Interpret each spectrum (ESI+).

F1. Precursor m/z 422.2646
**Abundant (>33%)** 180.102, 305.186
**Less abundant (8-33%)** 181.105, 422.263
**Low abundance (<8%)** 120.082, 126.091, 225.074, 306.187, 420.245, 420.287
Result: Best ion formula, uncertain: C22H36N3O5+. Estimated probability 0.78. tR 189 s.
Chance of each structure for C22H32N2O5 [M+NH4]+: COC(=O)C(Cc1ccccc1)NC(=O)C1CCC(NC(=O)OC(C)(C)C)CC1 (in silico), p=10%; COC(=O)C(Cc1ccccc1)NC(=O)C1(NC(=O)OC(C)(C)C)CCCCC1, p=8%; COC(=O)C(Cc1ccccc1)NC(=O)CC1CCN(C(=O)OC(C)(C)C)CC1, p=3%; none of these, p=79%

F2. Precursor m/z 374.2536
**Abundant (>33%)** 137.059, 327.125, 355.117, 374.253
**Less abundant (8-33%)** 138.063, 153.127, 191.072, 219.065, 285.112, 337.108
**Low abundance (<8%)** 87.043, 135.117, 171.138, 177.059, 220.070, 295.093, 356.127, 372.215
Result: Best ion formula, uncertain: C19H36NO6+. The call may need more than this one scan. tR 190 s.

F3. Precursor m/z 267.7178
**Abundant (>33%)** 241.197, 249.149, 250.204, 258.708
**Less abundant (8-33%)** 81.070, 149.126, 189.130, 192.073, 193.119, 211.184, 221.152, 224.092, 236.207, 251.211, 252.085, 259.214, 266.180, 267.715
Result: No formula scored well. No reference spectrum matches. tR 190 s.

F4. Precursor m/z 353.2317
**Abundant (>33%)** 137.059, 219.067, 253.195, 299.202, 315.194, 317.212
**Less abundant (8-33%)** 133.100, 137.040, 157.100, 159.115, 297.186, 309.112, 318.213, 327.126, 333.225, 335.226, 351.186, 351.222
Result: Precursor loses 2 H2O to 317.212, 3 H2O to 299.202. C20H33O5+; most likely C20H32O5 as [M+H]+. No structure assigned. tR 191 s.

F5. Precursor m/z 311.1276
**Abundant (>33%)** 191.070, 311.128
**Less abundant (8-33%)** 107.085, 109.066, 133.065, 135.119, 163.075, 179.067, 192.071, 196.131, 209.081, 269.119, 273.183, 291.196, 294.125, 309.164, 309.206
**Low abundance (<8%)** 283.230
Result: Precursor loses C2H2O to 269.119. Best ion formula, uncertain: C19H19O4+. Estimated probability 0.63. tR 194 s.

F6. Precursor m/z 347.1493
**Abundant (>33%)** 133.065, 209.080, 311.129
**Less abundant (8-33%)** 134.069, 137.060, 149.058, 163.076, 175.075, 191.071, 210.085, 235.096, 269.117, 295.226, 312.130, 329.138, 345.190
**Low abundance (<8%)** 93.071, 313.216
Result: Precursor loses 2 H2O to 311.129. C19H23O6+; most likely C19H22O6 as [M+H]+. No structure assigned. Estimated probability 0.82. tR 194 s.

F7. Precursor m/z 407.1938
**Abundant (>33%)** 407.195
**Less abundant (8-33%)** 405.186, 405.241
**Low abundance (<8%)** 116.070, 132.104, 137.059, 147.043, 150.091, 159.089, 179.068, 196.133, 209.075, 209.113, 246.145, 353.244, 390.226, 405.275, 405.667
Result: The ion is C22H28N2NaO4+. Another ion of the same compound would help confirm this. tR 194 s.

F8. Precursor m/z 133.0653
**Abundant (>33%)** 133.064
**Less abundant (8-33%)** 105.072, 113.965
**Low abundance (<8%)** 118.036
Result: Best ion formula, uncertain: C9H9O+. May be an in-source fragment. tR 194 s.

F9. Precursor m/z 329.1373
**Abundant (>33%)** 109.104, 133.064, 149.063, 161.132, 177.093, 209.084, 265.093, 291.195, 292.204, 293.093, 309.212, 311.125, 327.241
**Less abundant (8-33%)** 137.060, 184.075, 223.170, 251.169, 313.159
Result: Precursor loses H2O to 311.125. No formula scored well. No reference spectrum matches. tR 195 s.

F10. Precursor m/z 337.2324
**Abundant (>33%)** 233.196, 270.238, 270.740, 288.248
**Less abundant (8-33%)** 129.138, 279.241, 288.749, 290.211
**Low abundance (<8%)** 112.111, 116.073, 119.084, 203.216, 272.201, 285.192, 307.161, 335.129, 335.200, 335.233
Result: Low-mass fragments fit 129.138 C7H17N2+, 112.111 C7H14N+. No formula scored well. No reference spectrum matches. tR 196 s.

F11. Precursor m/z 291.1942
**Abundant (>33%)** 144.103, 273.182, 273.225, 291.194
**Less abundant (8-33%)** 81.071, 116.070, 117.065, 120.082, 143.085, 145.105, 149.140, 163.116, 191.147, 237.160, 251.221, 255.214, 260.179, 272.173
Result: Low-mass fragments fit 149.140 C5H17N4O+, 144.103 C7H14NO2+, 143.085 C11H11+, 81.071 C6H9+. No formula scored well. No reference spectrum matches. tR 197 s.

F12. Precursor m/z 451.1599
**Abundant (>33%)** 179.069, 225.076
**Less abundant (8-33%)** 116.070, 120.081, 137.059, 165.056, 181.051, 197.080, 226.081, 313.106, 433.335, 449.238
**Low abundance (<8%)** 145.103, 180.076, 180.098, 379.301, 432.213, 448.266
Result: Best ion formula, uncertain: C22H27O10+. Estimated probability 0.56. tR 198 s.

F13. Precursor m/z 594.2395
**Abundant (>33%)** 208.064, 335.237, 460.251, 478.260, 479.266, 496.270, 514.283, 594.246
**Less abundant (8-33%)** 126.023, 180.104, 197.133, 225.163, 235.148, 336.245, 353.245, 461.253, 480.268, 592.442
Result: Precursor loses SO3 to 514.283. C26H44NO10S2+; most likely C26H43NO10S2 as [M+H]+. No structure assigned. Likely class: Steroids and steroid derivatives. Estimated probability 0.79. tR 201 s.
Chance of each structure for C26H43NO10S2 [M+H]+: CC(CCC(=O)NCCS(=O)(=O)O)C1CCC2C3C(=O)CC4CC(OS(=O)(=O)O)CCC4(C)C3CC(O)C12C (in silico), p=4%; CC(CCC(=O)NCCS(=O)(=O)O)C1CCC2C3C(OS(=O)(=O)O)CC4CC(=O)CCC4(C)C3CC(O)C12C (in silico), p=3%; CC(CCC(=O)NCCS(=O)(=O)O)C1CCC2C3C(O)CC4CC(=O)CCC4(C)C3CC(OS(=O)(=O)O)C12C (in silico), p=3%; none of these, p=90%

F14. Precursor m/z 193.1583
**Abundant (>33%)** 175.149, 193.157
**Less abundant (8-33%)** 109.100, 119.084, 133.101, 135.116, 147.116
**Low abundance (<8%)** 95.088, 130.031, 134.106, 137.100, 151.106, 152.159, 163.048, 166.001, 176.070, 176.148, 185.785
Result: Precursor loses C2H6O to 147.116. C13H21O+; most likely C13H20O as [M+H]+. No structure assigned. A better scan would help confirm this. Estimated probability 0.80. tR 206 s.
Chance of each structure for C13H20O [M+H]+: beta-ionone, CC(=O)C=CC1=C(C)CCCC1(C)C, p=31%; Cycloionone, CC1=CC=C2C(C)(C)CCCC2(C)O1, p=6%; Edulan II, CC1CC=C2C(C)(C)CC=CC2(C)O1, p=5%; none of these, p=58%

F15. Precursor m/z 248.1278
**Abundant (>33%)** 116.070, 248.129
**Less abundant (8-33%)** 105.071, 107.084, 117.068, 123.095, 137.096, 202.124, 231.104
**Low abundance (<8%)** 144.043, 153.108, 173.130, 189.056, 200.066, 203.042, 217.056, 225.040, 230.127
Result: Precursor loses CH2O2 to 202.124. C14H18NO3+; most likely C14H17NO3 as [M+H]+. No structure assigned. Likely class: Carboxylic acids and derivatives. Estimated probability 0.83. tR 207 s.

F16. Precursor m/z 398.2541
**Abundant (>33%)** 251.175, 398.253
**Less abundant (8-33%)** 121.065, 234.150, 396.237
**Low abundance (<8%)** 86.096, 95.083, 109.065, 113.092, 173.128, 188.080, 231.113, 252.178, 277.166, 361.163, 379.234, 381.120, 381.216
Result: Low-mass fragments fit 86.096 C5H12N+. Often a marker: 86.096 (leucine or isoleucine immonium); isomers are possible. No formula scored well. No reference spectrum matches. tR 208 s.

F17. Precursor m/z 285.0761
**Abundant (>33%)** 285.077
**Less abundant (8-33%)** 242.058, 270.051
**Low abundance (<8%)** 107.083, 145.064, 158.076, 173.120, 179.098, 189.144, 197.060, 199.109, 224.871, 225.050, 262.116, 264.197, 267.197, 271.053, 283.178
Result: C16H13O5+; most likely C16H12O5 as [M+H]+. No structure assigned. tR 210 s.

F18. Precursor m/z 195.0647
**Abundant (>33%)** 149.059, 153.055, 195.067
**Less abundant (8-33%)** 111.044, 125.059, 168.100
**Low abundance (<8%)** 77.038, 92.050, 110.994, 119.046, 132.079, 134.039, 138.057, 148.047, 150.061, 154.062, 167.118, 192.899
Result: Precursor loses C2H2O to 153.055, CH2O2 to 149.059. C10H11O4+; most likely C10H10O4 as [M+H]+. No structure assigned. A better scan would help confirm this. Estimated probability 0.83. tR 212 s.

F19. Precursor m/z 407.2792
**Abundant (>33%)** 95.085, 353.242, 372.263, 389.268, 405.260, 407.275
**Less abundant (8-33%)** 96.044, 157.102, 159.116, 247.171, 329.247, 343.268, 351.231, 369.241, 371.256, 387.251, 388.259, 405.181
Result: Precursor loses H2O to 389.268. Low-mass fragments fit 157.102 C12H13+. No formula scored well. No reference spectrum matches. tR 219 s.

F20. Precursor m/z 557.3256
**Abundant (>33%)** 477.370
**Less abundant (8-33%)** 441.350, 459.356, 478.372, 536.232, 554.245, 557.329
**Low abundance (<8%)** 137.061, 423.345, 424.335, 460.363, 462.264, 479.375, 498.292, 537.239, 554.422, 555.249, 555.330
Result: Precursor loses SO3 to 477.370. Best ion formula, uncertain: C28H49N2O7S+. Estimated probability 0.66. tR 220 s.

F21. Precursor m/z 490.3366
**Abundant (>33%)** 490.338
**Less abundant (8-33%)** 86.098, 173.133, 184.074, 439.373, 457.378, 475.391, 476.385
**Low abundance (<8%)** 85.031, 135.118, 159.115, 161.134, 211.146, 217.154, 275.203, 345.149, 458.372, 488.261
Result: Low-mass fragments fit 173.133 C13H17+, 161.134 C12H17+, 135.118 C10H15+, 86.098 C5H12N+. No formula scored well. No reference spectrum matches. tR 220 s.

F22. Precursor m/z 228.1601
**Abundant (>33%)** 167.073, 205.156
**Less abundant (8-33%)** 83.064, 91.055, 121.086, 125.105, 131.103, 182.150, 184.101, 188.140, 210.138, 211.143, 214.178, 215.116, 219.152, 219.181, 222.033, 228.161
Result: Best ion formula, uncertain: C12H22NO3+. Some main peaks are unassigned, so the spectrum may be mixed. tR 222 s.

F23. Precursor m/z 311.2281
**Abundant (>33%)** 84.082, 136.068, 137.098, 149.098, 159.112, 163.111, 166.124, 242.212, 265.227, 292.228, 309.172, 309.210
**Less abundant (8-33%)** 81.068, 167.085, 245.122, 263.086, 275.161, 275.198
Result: Low-mass fragments fit 84.082 C5H10N+. Often a marker: 84.082 (lysine or pipecolate immonium); isomers are possible. No formula scored well. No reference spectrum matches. tR 223 s.

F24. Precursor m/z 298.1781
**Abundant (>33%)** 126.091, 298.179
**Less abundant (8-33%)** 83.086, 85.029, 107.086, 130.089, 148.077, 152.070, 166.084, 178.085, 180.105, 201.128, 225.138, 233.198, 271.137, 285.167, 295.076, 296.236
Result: Low-mass fragments fit 107.086 C8H11+, 85.029 C4H5O2+, 83.086 C6H11+. No formula scored well. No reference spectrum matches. tR 228 s.

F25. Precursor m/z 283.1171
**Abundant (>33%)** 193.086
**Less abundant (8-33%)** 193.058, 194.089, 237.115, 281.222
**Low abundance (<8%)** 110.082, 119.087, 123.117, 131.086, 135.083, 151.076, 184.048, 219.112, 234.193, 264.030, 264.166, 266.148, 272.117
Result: Best ion formula, uncertain: C14H19O6+. Estimated probability 0.60. tR 239 s.

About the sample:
Organism: Mus musculus
MS platform: maXis
Study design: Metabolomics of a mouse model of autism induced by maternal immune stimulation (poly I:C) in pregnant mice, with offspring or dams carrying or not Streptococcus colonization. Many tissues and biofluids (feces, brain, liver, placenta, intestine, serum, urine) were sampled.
Treatment: saline, Streptococcus
Material: cecum
Dataset: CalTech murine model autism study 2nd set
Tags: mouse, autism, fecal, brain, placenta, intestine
